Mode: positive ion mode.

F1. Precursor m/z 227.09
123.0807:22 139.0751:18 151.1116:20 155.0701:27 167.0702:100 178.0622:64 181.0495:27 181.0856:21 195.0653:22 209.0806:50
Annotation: Low-mass fragments fit 155.0701 C8H11O3+, 151.1116 C10H15O+, 123.0807 C8H11O+. No formula scored well. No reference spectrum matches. It comes off at 1.4 min.

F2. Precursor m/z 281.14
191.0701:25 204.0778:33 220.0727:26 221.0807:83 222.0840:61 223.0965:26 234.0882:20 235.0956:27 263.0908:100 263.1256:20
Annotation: Reads as calcium adduct ion (CaC12H26O3Na+). Confidence 0.53. It comes off at 1.4 min.

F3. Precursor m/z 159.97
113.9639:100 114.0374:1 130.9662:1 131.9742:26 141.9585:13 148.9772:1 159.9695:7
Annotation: Reads as inorganic or metal-containing ion. Confidence 0.80. It comes off at 1.5 min.

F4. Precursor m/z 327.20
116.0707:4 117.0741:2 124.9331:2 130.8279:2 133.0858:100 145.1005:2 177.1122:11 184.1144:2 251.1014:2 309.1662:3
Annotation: Low-mass fragments fit 133.0858 C6H13O3+. Possible markers: 133.0858 (polyethylene glycol unit). No formula scored well. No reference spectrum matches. It comes off at 1.4 min.

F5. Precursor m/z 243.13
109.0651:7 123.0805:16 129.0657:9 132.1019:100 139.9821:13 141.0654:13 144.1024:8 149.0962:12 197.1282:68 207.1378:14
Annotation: Low-mass fragments fit 132.1019 C6H14NO2+. No formula scored well. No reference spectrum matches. It comes off at 1.5 min.

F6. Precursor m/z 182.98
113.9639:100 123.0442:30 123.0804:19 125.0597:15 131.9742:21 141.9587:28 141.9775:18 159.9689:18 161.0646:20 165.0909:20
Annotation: No formula scored well. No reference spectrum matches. It comes off at 1.5 min.

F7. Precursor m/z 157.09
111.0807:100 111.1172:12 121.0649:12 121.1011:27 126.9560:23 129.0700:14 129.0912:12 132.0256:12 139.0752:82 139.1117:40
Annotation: Low-mass fragments fit 129.0700 C10H9+. No formula scored well. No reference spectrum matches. It comes off at 1.5 min.

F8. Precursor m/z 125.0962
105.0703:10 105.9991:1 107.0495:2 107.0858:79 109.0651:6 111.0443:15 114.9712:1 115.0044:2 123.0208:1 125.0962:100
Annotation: Low-mass fragments fit 109.0651 C7H9O+, 107.0858 C8H11+. No formula scored well. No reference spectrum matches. It comes off at 1.5 min.

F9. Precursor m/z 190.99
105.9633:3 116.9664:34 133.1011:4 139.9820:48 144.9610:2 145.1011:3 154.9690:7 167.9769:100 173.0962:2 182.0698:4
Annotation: Reads as inorganic or metal-containing ion. Confidence 0.80. It comes off at 1.5 min.

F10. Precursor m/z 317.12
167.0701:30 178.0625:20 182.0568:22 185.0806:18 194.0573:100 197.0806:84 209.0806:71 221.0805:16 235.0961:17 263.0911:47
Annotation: No formula scored well. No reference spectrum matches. It comes off at 1.4 min.

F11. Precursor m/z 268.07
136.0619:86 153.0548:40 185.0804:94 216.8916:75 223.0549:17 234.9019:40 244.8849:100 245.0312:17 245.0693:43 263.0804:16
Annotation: Low-mass fragments fit 136.0619 C5H6N5+. Possible markers: 136.0619 (protonated adenine). No formula scored well. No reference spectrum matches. It comes off at 1.4 min.

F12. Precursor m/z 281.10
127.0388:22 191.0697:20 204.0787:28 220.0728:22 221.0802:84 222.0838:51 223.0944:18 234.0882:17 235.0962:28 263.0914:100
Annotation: Low-mass fragments fit 127.0388 C6H7O3+. No formula scored well. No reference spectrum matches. It comes off at 1.4 min.

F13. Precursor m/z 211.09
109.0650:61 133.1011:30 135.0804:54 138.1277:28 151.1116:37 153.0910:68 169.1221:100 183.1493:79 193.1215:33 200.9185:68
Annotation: Low-mass fragments fit 151.1116 C10H15O+, 135.0804 C9H11O+, 133.1011 C10H13+, 109.0650 C7H9O+. No formula scored well. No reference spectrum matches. It comes off at 1.4 min.

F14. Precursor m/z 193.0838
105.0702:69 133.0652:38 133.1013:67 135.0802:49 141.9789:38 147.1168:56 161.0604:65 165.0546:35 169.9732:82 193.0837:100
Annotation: Low-mass fragments fit 135.0802 C9H11O+. No formula scored well. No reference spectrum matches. It comes off at 1.4 min.

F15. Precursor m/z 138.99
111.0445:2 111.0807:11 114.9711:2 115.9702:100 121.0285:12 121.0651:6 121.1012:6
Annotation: No formula scored well. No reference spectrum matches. It comes off at 1.4 min.

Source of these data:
Organisms in the study include: Homo sapiens, Felis catus
MS platform: qExactive
Study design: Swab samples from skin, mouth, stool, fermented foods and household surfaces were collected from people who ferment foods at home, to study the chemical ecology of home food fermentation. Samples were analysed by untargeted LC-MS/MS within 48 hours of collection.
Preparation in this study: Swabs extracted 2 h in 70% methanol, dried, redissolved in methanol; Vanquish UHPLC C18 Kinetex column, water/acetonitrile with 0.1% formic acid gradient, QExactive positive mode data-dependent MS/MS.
Extract: 70% methanol swab extract
Method: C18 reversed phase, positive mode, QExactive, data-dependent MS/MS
Project: Fermentation Festival Samples GNPS
Accession: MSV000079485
